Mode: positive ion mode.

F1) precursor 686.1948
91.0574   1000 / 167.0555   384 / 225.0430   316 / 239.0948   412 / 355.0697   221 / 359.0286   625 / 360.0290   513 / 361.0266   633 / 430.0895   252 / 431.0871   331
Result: Likely siloxane background ion. Elutes at 410 s.

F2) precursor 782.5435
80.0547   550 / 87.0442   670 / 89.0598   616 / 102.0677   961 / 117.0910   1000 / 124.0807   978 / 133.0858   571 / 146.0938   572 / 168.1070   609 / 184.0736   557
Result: Unknown. Elutes at 399 s.

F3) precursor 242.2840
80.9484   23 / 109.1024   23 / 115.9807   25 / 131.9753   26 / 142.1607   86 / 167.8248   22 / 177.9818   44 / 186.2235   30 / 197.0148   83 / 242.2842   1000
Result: The ion is C16H36N+. A better scan would help confirm this. Elutes at 240 s.

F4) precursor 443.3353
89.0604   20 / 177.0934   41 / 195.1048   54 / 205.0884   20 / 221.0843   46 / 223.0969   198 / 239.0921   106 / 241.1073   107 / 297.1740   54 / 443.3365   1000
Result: Ion formula probably C23H48NaO6+. This ion alone may not settle the call. Elutes at 336 s.

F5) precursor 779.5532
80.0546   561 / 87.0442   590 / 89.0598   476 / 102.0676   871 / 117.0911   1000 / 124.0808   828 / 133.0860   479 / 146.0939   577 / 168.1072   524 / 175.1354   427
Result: Not annotated. Elutes at 405 s.

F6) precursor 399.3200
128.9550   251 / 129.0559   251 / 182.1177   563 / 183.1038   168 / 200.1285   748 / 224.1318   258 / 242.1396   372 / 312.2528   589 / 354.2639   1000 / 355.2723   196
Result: Unknown. Elutes at 313 s.

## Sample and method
Organism: Zea mays
Acquired on: Q-Exactive
Preparation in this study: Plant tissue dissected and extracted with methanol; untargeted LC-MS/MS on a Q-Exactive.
Material: corn plant tissue
Treatment: untreated control
Extract: methanol
Study: Corn-Bacillus Interaction V
Tags: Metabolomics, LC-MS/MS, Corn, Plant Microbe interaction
